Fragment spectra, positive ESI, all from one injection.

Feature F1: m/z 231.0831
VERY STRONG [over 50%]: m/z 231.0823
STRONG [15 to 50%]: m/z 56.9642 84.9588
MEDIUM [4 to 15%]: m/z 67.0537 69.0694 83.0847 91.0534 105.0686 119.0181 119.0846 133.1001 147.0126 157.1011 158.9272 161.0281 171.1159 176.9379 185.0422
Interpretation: Small ions: 171.1159 C13H15+, 133.1001 C10H13+, 119.0846 C9H11+, 105.0686 C8H9+, 91.0534 C7H7+, 69.0694 C5H9+, 67.0537 C5H7+. Possible markers: 91.0534 (benzyl or tropylium). No formula scored well. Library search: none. tR 4.7 min.

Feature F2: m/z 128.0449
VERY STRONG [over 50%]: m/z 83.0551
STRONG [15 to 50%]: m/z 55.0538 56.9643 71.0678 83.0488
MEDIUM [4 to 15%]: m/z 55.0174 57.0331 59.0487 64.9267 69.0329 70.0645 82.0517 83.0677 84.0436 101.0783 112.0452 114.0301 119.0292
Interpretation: Ion formula probably C4H6N3O2+. This spectrum alone may not be enough to confirm it. Much of the strong signal is not assigned to this ion. tR 4.7 min.

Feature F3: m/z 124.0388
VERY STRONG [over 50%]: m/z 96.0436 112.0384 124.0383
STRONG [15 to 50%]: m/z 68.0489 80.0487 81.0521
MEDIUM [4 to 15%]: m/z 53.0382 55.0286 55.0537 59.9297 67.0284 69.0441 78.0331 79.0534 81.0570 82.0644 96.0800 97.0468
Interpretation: Likely formula C6H5NO2 ([M+H]+, ion C6H6NO2+). Confidence 0.80. tR 4.7 min.
Peak assignments: 53.0382 C4H5+ (loss of C2HNO2); 68.0489 C4H6N+ (loss of C2O2); 78.0331 C5H4N+ (loss of CH2O2); 80.0487 C5H6N+ (loss of CO2); 96.0436 C5H6NO+ (loss of CO); 124.0383 C6H6NO2+ precursor

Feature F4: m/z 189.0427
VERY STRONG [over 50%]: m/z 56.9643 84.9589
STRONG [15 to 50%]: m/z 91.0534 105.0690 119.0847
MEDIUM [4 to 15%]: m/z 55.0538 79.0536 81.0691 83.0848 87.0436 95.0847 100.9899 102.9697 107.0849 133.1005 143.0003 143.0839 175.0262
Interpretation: Reads as calcium adduct ion (CaC6H13O4+). A better scan would help confirm this. Confidence 0.84. tR 4.7 min.

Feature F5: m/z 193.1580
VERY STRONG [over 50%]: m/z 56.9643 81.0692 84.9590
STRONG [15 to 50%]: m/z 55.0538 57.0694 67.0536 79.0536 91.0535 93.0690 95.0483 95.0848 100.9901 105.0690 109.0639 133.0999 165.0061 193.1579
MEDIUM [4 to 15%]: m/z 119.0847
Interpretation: Composition C13H21O+; not identified further. Confidence 1.00. tR 4.7 min.
Peak assignments: 55.0538 C4H7+ (loss of C9H14O); 57.0694 C4H9+ (loss of C9H12O); 67.0536 C5H7+ (loss of C8H14O); 79.0536 C6H7+ (loss of C7H14O); 81.0692 C6H9+ (loss of C7H12O); 91.0535 C7H7+ (loss of C6H14O); 93.0690 C7H9+ (loss of C6H12O); 95.0483 C6H7O+ (loss of C7H14); 95.0848 C7H11+ (loss of C6H10O); 105.0690 C8H9+ (loss of C5H12O); 109.0639 C7H9O+ (loss of C6H12); 119.0847 C9H11+ (loss of C4H10O); 133.0999 C10H13+ (loss of C3H8O); 193.1579 C13H21O+ precursor

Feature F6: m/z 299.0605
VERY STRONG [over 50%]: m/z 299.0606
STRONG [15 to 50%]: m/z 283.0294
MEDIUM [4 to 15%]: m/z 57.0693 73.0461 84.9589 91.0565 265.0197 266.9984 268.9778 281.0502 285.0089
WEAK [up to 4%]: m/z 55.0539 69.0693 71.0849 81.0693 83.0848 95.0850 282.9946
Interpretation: Losses from the precursor: H2O to 281.0502. Small ions: 95.0850 C7H11+, 83.0848 C6H11+, 81.0693 C6H9+, 71.0849 C5H11+, 69.0693 C5H9+, 57.0693 C4H9+, 55.0539 C4H7+. No formula scored well. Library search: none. tR 4.7 min.

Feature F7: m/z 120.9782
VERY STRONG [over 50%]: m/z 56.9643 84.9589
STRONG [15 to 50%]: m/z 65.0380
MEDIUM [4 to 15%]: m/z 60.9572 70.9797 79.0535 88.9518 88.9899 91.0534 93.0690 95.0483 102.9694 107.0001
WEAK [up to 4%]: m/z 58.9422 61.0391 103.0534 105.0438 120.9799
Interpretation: No formula scored well. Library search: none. tR 4.7 min.

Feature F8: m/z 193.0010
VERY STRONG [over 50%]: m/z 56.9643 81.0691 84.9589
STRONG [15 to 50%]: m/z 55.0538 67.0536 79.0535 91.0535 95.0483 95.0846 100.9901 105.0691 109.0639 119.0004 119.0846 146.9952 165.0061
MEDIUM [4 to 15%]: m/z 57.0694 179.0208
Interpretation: Reads as calcium adduct ion (CaC4H9O6+). Confidence 0.77. tR 4.7 min.

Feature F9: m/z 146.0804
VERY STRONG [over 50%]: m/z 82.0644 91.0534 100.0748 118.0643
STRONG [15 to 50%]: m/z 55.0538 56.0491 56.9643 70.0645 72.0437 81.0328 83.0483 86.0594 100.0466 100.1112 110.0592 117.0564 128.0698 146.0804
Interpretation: Ion formula probably C6H12NO3+. Confidence 0.51. tR 4.7 min.
Peak assignments: 55.0538 C4H7+ (loss of C2H5NO3); 56.0491 C3H6N+ (loss of C3H6O3); 70.0645 C4H8N+ (loss of C2H4O3); 72.0437 C3H6NO+ (loss of C3H6O2); 81.0328 C5H5O+ (loss of CH7NO2); 82.0644 C5H8N+ (loss of CH2O2 + H2O); 83.0483 C5H7O+ (loss of CH5NO2); 86.0594 C4H8NO+ (loss of C2H4O2); 100.0748 C5H10NO+ (loss of CH2O2); 110.0592 C6H8NO+ (loss of 2 H2O); 128.0698 C6H10NO2+ (loss of H2O); 146.0804 C6H12NO3+ precursor

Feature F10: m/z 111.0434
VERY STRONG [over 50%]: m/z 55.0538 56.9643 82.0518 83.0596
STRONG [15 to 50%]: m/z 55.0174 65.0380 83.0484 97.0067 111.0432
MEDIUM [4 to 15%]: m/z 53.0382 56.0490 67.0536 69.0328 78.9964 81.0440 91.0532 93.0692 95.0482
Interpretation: Likely formula C6H6O2 ([M+H]+, ion C6H7O2+). tR 4.7 min.

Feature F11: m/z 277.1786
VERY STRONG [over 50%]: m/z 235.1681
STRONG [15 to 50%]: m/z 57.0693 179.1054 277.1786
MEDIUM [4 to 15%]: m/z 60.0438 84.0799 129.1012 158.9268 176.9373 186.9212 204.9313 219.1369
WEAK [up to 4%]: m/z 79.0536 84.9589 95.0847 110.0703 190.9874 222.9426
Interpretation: Likely formula C17H24O3 ([M+H]+, ion C17H25O3+). Confidence 0.79. tR 4.7 min.
Chance of each structure for C17H24O3 [M+H]+: (2,6-ditert-butyl-4-formylphenyl) acetate, CC(=O)Oc1c(C(C)(C)C)cc(C=O)cc1C(C)(C)C 0.28; (2,4-ditert-butyl-6-formylphenyl) acetate, CC(=O)Oc1c(C=O)cc(C(C)(C)C)cc1C(C)(C)C 0.05; (3,6-ditert-butyl-2-formylphenyl) acetate, CC(=O)Oc1c(C(C)(C)C)ccc(C(C)(C)C)c1C=O 0.03; CC(=O)OC=C1C=C(C(C)(C)C)C(=O)C(C(C)(C)C)=C1 0.03; none of these 0.61
Peak assignments: 57.0693 C4H9+; 179.1054 C11H15O2+ (loss of C6H10O); 219.1369 C14H19O2+ (loss of C3H6O); 235.1681 C15H23O2+ (loss of C2H2O); 277.1786 C17H25O3+ precursor

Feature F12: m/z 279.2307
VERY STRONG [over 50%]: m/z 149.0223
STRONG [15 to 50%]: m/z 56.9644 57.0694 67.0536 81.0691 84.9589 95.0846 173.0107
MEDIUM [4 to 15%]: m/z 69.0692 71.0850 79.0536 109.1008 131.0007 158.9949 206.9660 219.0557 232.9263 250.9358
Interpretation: Ion formula probably C18H31O2+. Much of the strong signal is not assigned to this ion. tR 4.7 min.

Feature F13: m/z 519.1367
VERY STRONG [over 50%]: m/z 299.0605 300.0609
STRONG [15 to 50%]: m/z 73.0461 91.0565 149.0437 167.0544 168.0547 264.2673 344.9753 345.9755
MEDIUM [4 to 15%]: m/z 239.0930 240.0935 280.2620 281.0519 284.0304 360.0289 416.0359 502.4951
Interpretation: Small ions: 168.0547 C10H6N3+, 149.0437 C5H9O5+. No formula scored well. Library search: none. tR 4.7 min.

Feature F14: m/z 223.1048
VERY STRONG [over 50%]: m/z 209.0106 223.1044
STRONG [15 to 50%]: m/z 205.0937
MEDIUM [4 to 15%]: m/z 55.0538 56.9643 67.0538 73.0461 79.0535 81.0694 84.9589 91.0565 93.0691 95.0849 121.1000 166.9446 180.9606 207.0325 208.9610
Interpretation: Losses from the precursor: H2O to 205.0937. Small ions: 121.1000 C9H13+, 95.0849 C7H11+, 93.0691 C7H9+, 81.0694 C6H9+, 79.0535 C6H7+, 67.0538 C5H7+, 55.0538 C4H7+. No formula scored well. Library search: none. tR 4.8 min.

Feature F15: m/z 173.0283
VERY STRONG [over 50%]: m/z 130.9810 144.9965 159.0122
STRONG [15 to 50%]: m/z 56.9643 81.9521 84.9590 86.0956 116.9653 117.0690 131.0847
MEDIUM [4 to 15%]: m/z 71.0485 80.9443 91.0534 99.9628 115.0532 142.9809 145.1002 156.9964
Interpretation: Likely inorganic or metal-containing ion. A better scan would help confirm this. Confidence 0.78. tR 4.8 min.

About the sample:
Organism or sample type: Homo sapiens
Instrument: Orbitrap Fusion Lumos
Run details: extract: cold ethanol protein precipitation; material: plasma (NIST RM 8231 suite); group: suite 3 material A; method: C18 HSS T3, positive mode
Project: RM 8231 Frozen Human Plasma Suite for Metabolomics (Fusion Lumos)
